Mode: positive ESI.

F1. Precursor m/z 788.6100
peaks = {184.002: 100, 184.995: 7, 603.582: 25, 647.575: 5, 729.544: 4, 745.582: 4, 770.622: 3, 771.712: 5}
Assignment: Ion formula probably C44H87NO8P+. tR 78.7 min.

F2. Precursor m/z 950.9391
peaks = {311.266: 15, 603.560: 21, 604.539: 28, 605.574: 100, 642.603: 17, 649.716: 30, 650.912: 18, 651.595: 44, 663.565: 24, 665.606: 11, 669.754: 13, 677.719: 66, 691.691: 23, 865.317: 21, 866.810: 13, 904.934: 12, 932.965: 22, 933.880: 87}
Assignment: Ion formula probably C61H124NO5+. Some main peaks are unassigned, so the spectrum may be mixed. tR 78.8 min.

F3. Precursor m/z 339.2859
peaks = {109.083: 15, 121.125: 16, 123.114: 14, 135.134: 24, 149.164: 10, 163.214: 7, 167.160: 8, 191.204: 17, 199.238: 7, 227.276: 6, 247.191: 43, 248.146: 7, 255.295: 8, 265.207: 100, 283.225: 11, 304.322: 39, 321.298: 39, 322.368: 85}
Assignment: Composition C21H39O3+; not identified further. A better scan would help confirm this. Some main peaks are unassigned, so the spectrum may be mixed. tR 79.1 min.

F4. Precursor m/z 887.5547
peaks = {269.310: 2, 282.961: 62, 283.931: 3, 341.207: 5, 605.653: 36, 625.629: 3, 627.567: (100, "C42H75O3+"), 645.595: (7, "C39H81O6+"), 772.605: 2, 849.146: 3, 869.794: 4}
Assignment: C45H85NaO13P+; most likely C45H85O13P as [M+Na]+. No structure assigned. A better scan would help confirm this. tR 79.4 min.

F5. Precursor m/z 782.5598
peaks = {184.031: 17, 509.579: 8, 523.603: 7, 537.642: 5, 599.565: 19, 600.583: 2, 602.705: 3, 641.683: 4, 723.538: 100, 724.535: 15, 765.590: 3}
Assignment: Composition C42H82NNaO8P+; not identified further. A better scan would help confirm this. tR 79.4 min.

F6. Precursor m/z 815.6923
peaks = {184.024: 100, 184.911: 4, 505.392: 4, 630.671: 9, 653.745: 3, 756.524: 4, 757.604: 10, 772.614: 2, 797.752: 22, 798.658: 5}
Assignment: Ion formula probably C47H96N2O6P+. A better scan would help confirm this. tR 79.9 min.

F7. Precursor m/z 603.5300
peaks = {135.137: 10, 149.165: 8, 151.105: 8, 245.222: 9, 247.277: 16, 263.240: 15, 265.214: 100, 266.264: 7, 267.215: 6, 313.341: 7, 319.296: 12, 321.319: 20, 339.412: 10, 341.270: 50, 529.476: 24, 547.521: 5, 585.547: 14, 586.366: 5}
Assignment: Ion formula probably C39H71O4+. tR 79.5 min.

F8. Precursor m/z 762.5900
peaks = {184.023: (100, "C7H6NO5+"), 185.008: 27, 186.023: 13, 378.313: (5, "C27H40N+"), 577.585: (22, "C39H77O2+"), 621.479: (6, "C34H70O7P+"), 661.697: 2, 719.501: 4, 745.706: 2}
Assignment: Ion formula probably C42H85NO8P+. A better scan would help confirm this. tR 80.0 min.

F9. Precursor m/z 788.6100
peaks = {183.999: (100, "C3H7NO6P+"), 185.056: (5, "C5H14O5P+"), 186.049: 3, 524.307: 3, 603.529: (24, "C39H71O4+"), 647.636: 5, 729.553: 4, 745.631: 3, 770.618: 3, 771.637: 3}
Assignment: Tentatively the lipid PC 36:1 (C44H86NO8P, [M+H]+). A better scan would help confirm this. tR 79.8 min.

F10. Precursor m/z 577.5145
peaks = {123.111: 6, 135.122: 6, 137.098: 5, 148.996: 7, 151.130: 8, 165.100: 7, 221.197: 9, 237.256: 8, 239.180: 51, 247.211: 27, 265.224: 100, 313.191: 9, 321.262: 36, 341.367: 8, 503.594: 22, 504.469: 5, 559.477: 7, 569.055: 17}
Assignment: Composition C37H69O4+; not identified further. A better scan would help confirm this. tR 79.6 min.

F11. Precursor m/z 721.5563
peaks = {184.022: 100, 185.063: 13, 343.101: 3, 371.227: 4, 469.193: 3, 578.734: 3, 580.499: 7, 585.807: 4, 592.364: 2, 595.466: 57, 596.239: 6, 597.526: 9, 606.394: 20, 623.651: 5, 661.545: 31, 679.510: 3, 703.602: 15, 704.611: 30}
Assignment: Ion formula probably C42H78N2O5P+. A better scan would help confirm this. tR 80.0 min.

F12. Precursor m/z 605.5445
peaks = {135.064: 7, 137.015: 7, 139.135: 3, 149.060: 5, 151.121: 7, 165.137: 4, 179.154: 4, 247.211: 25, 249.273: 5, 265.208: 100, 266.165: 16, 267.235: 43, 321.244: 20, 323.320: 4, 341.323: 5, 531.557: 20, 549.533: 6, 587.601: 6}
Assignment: Composition C39H73O4+; not identified further. A better scan would help confirm this. tR 79.2 min.

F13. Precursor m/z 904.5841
peaks = {287.123: 2, 575.510: 3, 577.575: 22, 579.553: 2, 603.601: (45, "C41H79O2+"), 604.620: 12, 605.582: (100, "C40H77O3+"), 631.651: 16, 768.798: 2, 819.614: 5, 886.952: 7, 887.804: 28}
Assignment: Ion formula probably C47H87NO13P+. A better scan would help confirm this. tR 79.6 min.

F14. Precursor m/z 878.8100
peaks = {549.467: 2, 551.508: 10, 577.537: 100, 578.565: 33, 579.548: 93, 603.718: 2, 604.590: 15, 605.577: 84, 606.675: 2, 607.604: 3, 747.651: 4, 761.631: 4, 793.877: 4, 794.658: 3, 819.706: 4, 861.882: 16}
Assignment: Composition C55H108NO6+; not identified further. A better scan would help confirm this. tR 79.7 min.

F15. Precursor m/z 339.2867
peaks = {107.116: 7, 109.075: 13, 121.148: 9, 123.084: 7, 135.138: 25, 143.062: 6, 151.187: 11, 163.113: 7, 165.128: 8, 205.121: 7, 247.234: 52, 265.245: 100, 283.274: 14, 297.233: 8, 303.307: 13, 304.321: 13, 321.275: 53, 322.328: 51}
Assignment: C21H39O3+; most likely C21H38O3 as [M+H]+. No structure assigned. Some main peaks are unassigned, so the spectrum may be mixed. tR 80.2 min.

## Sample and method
Organism: Homo sapiens
Mass spectrometer: LTQ Orbitrap Velos
Study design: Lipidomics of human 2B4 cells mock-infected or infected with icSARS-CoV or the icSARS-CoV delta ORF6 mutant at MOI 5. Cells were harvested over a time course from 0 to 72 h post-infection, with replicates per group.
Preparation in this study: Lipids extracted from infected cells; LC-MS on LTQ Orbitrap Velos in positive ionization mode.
Treatment: icSARS-CoV delta ORF6 mutant infection
Time: 48 h post-infection
Strain: 2B4
Dose: MOI 5
Material: cells
Method: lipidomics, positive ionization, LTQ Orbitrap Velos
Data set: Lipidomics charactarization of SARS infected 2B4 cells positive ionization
